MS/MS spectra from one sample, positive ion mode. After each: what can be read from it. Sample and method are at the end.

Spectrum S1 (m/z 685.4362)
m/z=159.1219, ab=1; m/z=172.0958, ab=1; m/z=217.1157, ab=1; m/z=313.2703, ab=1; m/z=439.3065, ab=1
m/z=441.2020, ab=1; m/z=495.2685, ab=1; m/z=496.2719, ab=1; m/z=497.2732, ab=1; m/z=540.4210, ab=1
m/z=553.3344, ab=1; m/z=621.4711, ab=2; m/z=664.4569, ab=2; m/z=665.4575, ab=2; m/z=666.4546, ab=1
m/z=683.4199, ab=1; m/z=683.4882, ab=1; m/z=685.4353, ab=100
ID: Best ion formula, uncertain: C42H63NaO4P+. This ion alone may not settle the call. Retention 669 s.

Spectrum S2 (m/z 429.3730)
m/z=135.0785, ab=8; m/z=137.0951, ab=8, annotation=C9H13O+; m/z=149.0976, ab=11; m/z=159.1182, ab=7; m/z=163.1122, ab=10, annotation=C11H15O+
m/z=165.0910, ab=58, annotation=C10H13O2+; m/z=166.0937, ab=6; m/z=177.0915, ab=16, annotation=C11H13O2+; m/z=187.1128, ab=7, annotation=C13H15O+; m/z=189.0952, ab=7
m/z=191.1065, ab=11, annotation=C12H15O2+; m/z=201.1259, ab=8; m/z=203.1438, ab=6, annotation=C14H19O+; m/z=205.1199, ab=11; m/z=219.1377, ab=11, annotation=C14H19O2+
m/z=289.2207, ab=8; m/z=411.3640, ab=6, annotation=C29H47O+ (H2O lost); m/z=429.3723, ab=100, annotation=C29H49O2+ (precursor)
ID: Ion C29H49O2+, likely [M+H]+ of C29H48O2; structure open. (p = 0.72). Retention 671 s.
Structure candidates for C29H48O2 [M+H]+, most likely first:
  Cc1c(C)c2c(c(C)c1O)CCC(C)(C=CCC(C)CCCC(C)CCCC(C)C)O2: 0.30
  C=C(C)C(CCC(C)CCCC(C)C)CCC1(C)CCc2c(C)c(O)c(C)c(C)c2O1: 0.04
  not listed: 0.66

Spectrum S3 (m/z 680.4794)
m/z=383.1414, ab=6, annotation=C22H24O4P+; m/z=439.2028, ab=39, annotation=C26H32O4P+; m/z=440.2061, ab=8; m/z=495.2662, ab=100, annotation=C30H40O4P+ (C12H27N lost); m/z=496.2692, ab=31
m/z=497.2692, ab=5; m/z=551.3280, ab=25, annotation=C34H48O4P+ (C8H19N lost); m/z=552.3300, ab=13; m/z=607.3903, ab=15, annotation=C38H56O4P+ (C4H11N lost); m/z=663.4534, ab=97, annotation=C42H64O4P+ (NH3 lost)
m/z=664.4575, ab=44; m/z=665.4608, ab=8
ID: Likely Tris(2,4-di-tert-butylphenyl)phosphate, CC(C)(C)c1ccc(OP(=O)(Oc2ccc(C(C)(C)C)cc2C(C)(C)C)Oc2ccc(C(C)(C)C)cc2C(C)(C)C)c(C(C)(C)C)c1 (C42H63O4P, [M+NH4]+). (p = 0.79). Retention 672 s.
Structure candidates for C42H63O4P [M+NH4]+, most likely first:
  Tris(2,4-di-tert-butylphenyl)phosphate, CC(C)(C)c1ccc(OP(=O)(Oc2ccc(C(C)(C)C)cc2C(C)(C)C)Oc2ccc(C(C)(C)C)cc2C(C)(C)C)c(C(C)(C)C)c1: 0.79
  not listed: 0.21

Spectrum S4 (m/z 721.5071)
m/z=439.2033, ab=8, annotation=C26H32O4P+; m/z=495.2674, ab=32, annotation=C30H40O4P+; m/z=496.2710, ab=12; m/z=551.3286, ab=21, annotation=C34H48O4P+ (C10H22N2 lost); m/z=552.3296, ab=7
m/z=607.3878, ab=8, annotation=C38H56O4P+ (C6H14N2 lost); m/z=663.4529, ab=41, annotation=C42H64O4P+ (C2H6N2 lost); m/z=664.4581, ab=24, annotation=C42H65O4P+•; m/z=665.4578, ab=6; m/z=685.4362, ab=100
m/z=721.5079, ab=29, annotation=C44H70N2O4P+ (precursor)
ID: Best ion formula, uncertain: C44H70N2O4P+. This ion alone may not settle the call. (p = 0.84). Retention 673 s.

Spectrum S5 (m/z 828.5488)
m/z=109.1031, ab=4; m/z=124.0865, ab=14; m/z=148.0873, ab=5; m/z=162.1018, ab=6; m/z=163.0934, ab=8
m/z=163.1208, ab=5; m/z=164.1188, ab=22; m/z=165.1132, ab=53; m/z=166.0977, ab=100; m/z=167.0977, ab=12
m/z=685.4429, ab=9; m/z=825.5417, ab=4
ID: Small ions: 162.1018 C9H12N3+, 124.0865 C6H10N3+. Retention 675 s.

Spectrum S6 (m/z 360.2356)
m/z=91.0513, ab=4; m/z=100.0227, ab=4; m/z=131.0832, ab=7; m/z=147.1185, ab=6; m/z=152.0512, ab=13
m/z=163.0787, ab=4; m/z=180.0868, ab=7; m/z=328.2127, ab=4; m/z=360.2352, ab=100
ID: Best ion formula, uncertain: C22H34NOS+. This scan alone may not settle the call. Retention 679 s.

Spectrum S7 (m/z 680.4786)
m/z=140.0520, ab=5; m/z=383.1388, ab=9, annotation=C22H24O4P+; m/z=439.2021, ab=33, annotation=C26H32O4P+; m/z=440.2059, ab=11; m/z=495.2662, ab=72, annotation=C30H40O4P+ (C12H27N lost)
m/z=496.2688, ab=19; m/z=551.3276, ab=19, annotation=C34H48O4P+ (C8H19N lost); m/z=552.3287, ab=7; m/z=607.3889, ab=12, annotation=C38H56O4P+ (C4H11N lost); m/z=608.3876, ab=6, annotation=C37H55NO4P+ (C5H12 lost)
m/z=663.4523, ab=100, annotation=C42H64O4P+ (NH3 lost); m/z=664.4551, ab=44; m/z=665.4589, ab=10; m/z=666.4563, ab=5; m/z=678.4329, ab=8
ID: Likely Tris(2,4-di-tert-butylphenyl)phosphate, CC(C)(C)c1ccc(OP(=O)(Oc2ccc(C(C)(C)C)cc2C(C)(C)C)Oc2ccc(C(C)(C)C)cc2C(C)(C)C)c(C(C)(C)C)c1 (C42H63O4P, [M+NH4]+). (p = 0.83). Retention 679 s.
Structure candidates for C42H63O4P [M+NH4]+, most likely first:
  Tris(2,4-di-tert-butylphenyl)phosphate, CC(C)(C)c1ccc(OP(=O)(Oc2ccc(C(C)(C)C)cc2C(C)(C)C)Oc2ccc(C(C)(C)C)cc2C(C)(C)C)c(C(C)(C)C)c1: 0.83
  not listed: 0.17

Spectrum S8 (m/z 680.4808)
m/z=140.0519, ab=9; m/z=383.1403, ab=8, annotation=C22H24O4P+; m/z=439.2041, ab=27, annotation=C26H32O4P+; m/z=440.2059, ab=12; m/z=441.2036, ab=5
m/z=495.2677, ab=92, annotation=C30H40O4P+ (C12H27N lost); m/z=496.2699, ab=29; m/z=496.5057, ab=5; m/z=551.3292, ab=26, annotation=C34H48O4P+ (C8H19N lost); m/z=552.3305, ab=10
m/z=553.3354, ab=8; m/z=607.3900, ab=21, annotation=C38H56O4P+ (C4H11N lost); m/z=608.3904, ab=9; m/z=663.4542, ab=100, annotation=C42H64O4P+ (NH3 lost); m/z=664.4553, ab=31
m/z=665.4608, ab=15; m/z=677.4897, ab=8; m/z=678.4362, ab=15
ID: Likely Tris(2,4-di-tert-butylphenyl)phosphate, CC(C)(C)c1ccc(OP(=O)(Oc2ccc(C(C)(C)C)cc2C(C)(C)C)Oc2ccc(C(C)(C)C)cc2C(C)(C)C)c(C(C)(C)C)c1 (C42H63O4P, [M+NH4]+). (p = 0.78). Retention 681 s.
Structure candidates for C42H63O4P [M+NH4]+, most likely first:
  Tris(2,4-di-tert-butylphenyl)phosphate, CC(C)(C)c1ccc(OP(=O)(Oc2ccc(C(C)(C)C)cc2C(C)(C)C)Oc2ccc(C(C)(C)C)cc2C(C)(C)C)c(C(C)(C)C)c1: 0.78
  not listed: 0.22

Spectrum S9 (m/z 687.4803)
m/z=135.1165, ab=1, annotation=C10H15+; m/z=153.1265, ab=7, annotation=C10H17O+; m/z=154.1302, ab=1; m/z=161.1314, ab=3, annotation=C12H17+; m/z=179.1432, ab=2, annotation=C12H19O+
m/z=241.1786, ab=2; m/z=251.1615, ab=10, annotation=C13H24NaO3+; m/z=252.1624, ab=2; m/z=405.2984, ab=3; m/z=406.3016, ab=2
m/z=437.3261, ab=13; m/z=438.3286, ab=4; m/z=459.3074, ab=20; m/z=460.3120, ab=6; m/z=517.3489, ab=11
m/z=518.3515, ab=4; m/z=685.4344, ab=29; m/z=687.4803, ab=100, annotation=C39H68NaO8+ (precursor)
ID: Best ion formula, uncertain: C39H68NaO8+. (p = 0.51). Retention 703 s.

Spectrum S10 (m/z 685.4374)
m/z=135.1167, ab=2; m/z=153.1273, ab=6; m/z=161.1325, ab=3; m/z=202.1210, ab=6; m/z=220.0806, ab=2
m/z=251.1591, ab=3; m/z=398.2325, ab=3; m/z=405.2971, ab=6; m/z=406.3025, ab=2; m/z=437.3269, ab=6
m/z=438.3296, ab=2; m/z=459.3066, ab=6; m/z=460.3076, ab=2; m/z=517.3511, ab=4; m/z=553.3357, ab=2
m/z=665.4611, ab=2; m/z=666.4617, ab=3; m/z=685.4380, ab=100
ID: Best ion formula, uncertain: C42H63NaO4P+. This ion alone may not settle the call. Retention 707 s.

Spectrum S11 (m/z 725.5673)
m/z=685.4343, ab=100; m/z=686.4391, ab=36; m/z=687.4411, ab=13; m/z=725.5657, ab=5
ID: Composition C41H77N2O8+; not identified further. This ion alone may not settle the call. Some main peaks are unassigned, so the spectrum may be mixed. Retention 717 s.

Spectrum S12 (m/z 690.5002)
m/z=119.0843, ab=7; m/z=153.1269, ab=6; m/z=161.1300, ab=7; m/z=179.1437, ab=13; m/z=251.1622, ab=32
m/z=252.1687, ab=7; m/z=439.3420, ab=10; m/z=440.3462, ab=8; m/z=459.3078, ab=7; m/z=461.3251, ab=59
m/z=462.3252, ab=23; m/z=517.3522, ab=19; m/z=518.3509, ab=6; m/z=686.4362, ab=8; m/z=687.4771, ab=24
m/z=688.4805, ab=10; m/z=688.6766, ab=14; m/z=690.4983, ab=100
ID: Best ion formula, uncertain: C39H70NaO8+. The selected precursor is its M+1 isotope peak. (p = 0.61). Retention 724 s.

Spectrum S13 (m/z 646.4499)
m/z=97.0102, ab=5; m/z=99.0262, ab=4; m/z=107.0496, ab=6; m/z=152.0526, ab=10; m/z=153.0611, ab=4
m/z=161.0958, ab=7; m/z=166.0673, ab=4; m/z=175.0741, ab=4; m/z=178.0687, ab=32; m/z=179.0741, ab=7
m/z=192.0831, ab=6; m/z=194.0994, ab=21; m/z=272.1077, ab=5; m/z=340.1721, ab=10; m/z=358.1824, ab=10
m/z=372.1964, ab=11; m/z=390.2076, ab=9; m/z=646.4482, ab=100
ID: Small ions: 107.0496 C7H7O+. Retention 732 s.

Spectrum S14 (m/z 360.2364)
m/z=105.0691, ab=6, annotation=C8H9+; m/z=117.0723, ab=5, annotation=C6H13S+; m/z=130.0749, ab=9; m/z=131.0868, ab=8; m/z=140.0540, ab=8
m/z=142.0725, ab=4; m/z=143.0844, ab=7, annotation=C11H11+; m/z=145.0994, ab=6; m/z=152.0536, ab=8, annotation=C8H10NS+; m/z=166.0677, ab=13, annotation=C9H12NS+ (C13H22O lost)
m/z=326.1934, ab=5, annotation=C21H28NS+ (CH6O lost); m/z=328.2083, ab=11, annotation=C21H30NS+ (CH4O lost); m/z=360.2354, ab=100, annotation=C22H34NOS+ (precursor)
ID: Best ion formula, uncertain: C22H34NOS+. (p = 0.65). Retention 739 s.
Structure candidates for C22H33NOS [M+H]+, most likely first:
  Curacin D, C=CCC(CCC=CC=CCCC=CC1CSC(C2CC2C)=N1)OC: 0.22
  C=CCC(CCC(C)=CC=CCCC=CC1CSC(C2CC2)=N1)OC: 0.05
  not listed: 0.73

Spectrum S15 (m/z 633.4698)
m/z=95.0858, ab=3, annotation=C7H11+; m/z=115.1110, ab=3, annotation=C7H15O+; m/z=137.1306, ab=4; m/z=153.1274, ab=2, annotation=C10H17O+; m/z=155.1435, ab=7, annotation=C10H19O+
m/z=156.1460, ab=3; m/z=251.1615, ab=23, annotation=C13H24NaO3+; m/z=252.1655, ab=6; m/z=381.3003, ab=2, annotation=C23H41O4+; m/z=383.3138, ab=4
m/z=384.3159, ab=4; m/z=405.2955, ab=3, annotation=C23H42NaO4+; m/z=407.3091, ab=3; m/z=439.3480, ab=3; m/z=461.3216, ab=10, annotation=C26H46NaO5+ (C10H20O2 lost)
m/z=462.3280, ab=3; m/z=631.4511, ab=8; m/z=633.4700, ab=100, annotation=C36H66NaO7+ (precursor)
ID: Best ion formula, uncertain: C36H66NaO7+. Retention 746 s.

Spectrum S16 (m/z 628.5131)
m/z=137.1313, ab=4; m/z=155.1434, ab=19, annotation=C10H19O+; m/z=251.1640, ab=7, annotation=C15H23O3+; m/z=355.2867, ab=4; m/z=381.2988, ab=7, annotation=C23H41O4+
m/z=382.3026, ab=5; m/z=383.3149, ab=100, annotation=C23H43O4+; m/z=384.3169, ab=21; m/z=385.3213, ab=5; m/z=407.3138, ab=7
m/z=439.3376, ab=4; m/z=461.3226, ab=7
ID: Best ion formula, uncertain: C36H70NO7+. Retention 747 s.

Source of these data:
Species: Cyanobacteria
MS platform: maXis
Study: Cyanobacteria Plate 32 33 34
Keywords: cyanobacterial extracts
Repository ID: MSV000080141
